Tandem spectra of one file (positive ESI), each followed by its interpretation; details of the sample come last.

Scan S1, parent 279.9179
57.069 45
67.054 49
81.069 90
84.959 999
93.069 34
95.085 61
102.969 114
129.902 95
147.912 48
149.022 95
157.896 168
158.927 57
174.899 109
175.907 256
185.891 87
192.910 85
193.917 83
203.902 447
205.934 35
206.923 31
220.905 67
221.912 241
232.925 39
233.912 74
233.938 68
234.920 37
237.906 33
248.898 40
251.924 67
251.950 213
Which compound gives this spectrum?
Likely inorganic or metal-containing ion. (p = 0.65). It comes off at 17.8 min.

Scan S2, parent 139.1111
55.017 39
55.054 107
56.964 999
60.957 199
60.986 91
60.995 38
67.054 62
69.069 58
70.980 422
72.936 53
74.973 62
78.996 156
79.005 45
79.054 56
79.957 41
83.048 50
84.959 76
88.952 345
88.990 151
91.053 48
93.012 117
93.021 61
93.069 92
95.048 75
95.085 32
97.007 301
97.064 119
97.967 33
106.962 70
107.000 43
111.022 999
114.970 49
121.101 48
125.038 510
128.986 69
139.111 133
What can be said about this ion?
Tentative composition C9H15O+. This spectrum alone may not be enough to confirm it. Some main peaks are unassigned, so the spectrum may be mixed. It comes off at 17.9 min.

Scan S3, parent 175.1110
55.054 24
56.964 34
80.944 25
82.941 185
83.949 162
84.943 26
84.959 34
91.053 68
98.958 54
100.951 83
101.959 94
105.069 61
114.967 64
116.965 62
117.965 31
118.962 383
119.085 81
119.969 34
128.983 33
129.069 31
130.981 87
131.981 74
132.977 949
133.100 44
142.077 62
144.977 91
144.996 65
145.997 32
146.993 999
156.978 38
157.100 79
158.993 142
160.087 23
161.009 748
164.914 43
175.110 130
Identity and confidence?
Tentative composition C12H15O+. Some main peaks are unassigned, so the spectrum may be mixed. It comes off at 17.9 min.

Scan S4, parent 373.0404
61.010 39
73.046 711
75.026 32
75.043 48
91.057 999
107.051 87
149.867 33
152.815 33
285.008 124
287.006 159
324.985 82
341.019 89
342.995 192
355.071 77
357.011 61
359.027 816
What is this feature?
Likely siloxane background ion. (p = 0.95). It comes off at 17.9 min.

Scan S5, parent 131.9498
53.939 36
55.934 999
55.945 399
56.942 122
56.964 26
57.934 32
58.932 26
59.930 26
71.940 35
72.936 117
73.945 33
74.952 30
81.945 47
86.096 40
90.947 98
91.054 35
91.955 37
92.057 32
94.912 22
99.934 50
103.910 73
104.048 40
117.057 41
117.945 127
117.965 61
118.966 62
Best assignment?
Likely inorganic or metal-containing ion. (p = 0.80). It comes off at 18.0 min.

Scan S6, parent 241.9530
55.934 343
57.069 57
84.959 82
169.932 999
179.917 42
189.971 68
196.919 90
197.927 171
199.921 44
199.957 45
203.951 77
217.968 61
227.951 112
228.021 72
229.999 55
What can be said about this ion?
Likely inorganic or metal-containing ion. (p = 0.80). It comes off at 18.0 min.

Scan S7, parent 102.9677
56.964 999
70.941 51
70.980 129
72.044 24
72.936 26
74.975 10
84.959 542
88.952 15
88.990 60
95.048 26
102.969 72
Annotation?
Likely inorganic or metal-containing ion. (p = 0.80). It comes off at 18.0 min.

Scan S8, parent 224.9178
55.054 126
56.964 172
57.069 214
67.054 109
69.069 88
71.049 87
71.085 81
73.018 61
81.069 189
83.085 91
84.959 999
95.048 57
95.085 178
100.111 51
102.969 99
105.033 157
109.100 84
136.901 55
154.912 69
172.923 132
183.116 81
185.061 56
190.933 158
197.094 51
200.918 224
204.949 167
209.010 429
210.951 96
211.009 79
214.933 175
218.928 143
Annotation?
Formula: undetermined. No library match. It comes off at 18.0 min.

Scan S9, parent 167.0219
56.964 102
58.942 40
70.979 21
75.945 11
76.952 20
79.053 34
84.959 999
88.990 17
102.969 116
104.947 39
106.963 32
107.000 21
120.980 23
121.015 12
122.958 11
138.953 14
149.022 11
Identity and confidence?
Likely inorganic or metal-containing ion. (p = 0.80). It comes off at 18.0 min.

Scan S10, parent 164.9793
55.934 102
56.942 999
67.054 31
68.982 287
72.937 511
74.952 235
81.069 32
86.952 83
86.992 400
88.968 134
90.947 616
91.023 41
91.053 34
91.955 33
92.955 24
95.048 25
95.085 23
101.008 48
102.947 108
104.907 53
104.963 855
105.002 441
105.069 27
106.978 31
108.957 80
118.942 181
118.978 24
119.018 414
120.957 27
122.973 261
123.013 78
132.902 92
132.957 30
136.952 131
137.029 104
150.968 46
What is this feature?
Likely inorganic or metal-containing ion. (p = 0.80). It comes off at 18.0 min.

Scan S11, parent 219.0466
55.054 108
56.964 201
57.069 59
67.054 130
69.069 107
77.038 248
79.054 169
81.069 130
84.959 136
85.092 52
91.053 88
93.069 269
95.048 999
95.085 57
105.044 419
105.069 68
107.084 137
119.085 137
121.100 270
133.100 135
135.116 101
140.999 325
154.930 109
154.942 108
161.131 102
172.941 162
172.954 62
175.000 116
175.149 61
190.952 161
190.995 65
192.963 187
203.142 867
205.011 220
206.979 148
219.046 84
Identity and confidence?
Likely Diphenylsulfone, O=S(=O)(c1ccccc1)c1ccccc1 (C12H10O2S, [M+H]+). It comes off at 18.0 min.

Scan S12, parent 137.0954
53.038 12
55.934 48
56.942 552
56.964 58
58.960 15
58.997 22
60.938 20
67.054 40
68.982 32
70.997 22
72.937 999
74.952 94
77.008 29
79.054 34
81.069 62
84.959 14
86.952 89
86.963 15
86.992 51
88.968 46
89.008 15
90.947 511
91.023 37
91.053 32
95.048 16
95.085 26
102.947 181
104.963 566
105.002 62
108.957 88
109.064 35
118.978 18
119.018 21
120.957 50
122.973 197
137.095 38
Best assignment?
Tentative composition C9H13O+. This ion alone may not settle the call. Some main peaks are unassigned, so the spectrum may be mixed. It comes off at 18.1 min.

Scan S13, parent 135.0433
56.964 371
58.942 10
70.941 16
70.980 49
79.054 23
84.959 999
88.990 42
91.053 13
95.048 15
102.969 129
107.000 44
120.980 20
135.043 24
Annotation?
Composition C8H7O2+; not identified further. Possibly formed in the source. Some main peaks are unassigned, so the spectrum may be mixed. It comes off at 18.1 min.

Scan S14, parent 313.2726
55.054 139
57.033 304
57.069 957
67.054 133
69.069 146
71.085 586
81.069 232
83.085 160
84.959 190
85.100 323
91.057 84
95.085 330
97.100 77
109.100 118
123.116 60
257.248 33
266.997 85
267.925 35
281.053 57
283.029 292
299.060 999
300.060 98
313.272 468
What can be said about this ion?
Composition C19H37O3+; not identified further. Likely class: Glycerolipids. (p = 1.00). It comes off at 18.1 min.
Annotated peaks: 55.054 C4H7+; 57.033 C3H5O+; 57.069 C4H9+; 67.054 C5H7+; 69.069 C5H9+; 71.085 C5H11+; 81.069 C6H9+; 83.085 C6H11+; 85.100 C6H13+; 95.085 C7H11+; 97.100 C7H13+; 109.100 C8H13+; 123.116 C9H15+; 313.272 C19H37O3+ (precursor)

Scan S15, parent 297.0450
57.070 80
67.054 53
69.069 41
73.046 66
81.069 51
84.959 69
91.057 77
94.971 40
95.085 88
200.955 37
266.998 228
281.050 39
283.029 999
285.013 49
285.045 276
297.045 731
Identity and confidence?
Fragments with one fitting formula: 95.085 C7H11+, 81.069 C6H9+, 67.054 C5H7+, 57.070 C4H9+. Candidate ion formulas, none certain: C13H14ClN2O2S+, score 0.48; C10H17O6S2+, score 0.30; C12H14N2O3PS+, score 0.22. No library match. It comes off at 18.1 min.

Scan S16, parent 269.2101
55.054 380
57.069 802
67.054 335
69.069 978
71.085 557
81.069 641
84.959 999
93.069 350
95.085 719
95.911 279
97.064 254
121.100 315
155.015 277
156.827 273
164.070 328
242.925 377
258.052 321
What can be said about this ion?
Tentative composition C16H29O3+. (p = 0.68). It comes off at 18.2 min.
Annotated peaks: 55.054 C4H7+; 57.069 C4H9+; 67.054 C5H7+; 69.069 C5H9+; 71.085 C5H11+; 81.069 C6H9+; 93.069 C7H9+; 95.085 C7H11+; 97.064 C6H9O+; 121.100 C9H13+

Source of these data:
Acquired on: Orbitrap Fusion Lumos
Run type: blank
Method: C18 HSS T3, positive mode
Project: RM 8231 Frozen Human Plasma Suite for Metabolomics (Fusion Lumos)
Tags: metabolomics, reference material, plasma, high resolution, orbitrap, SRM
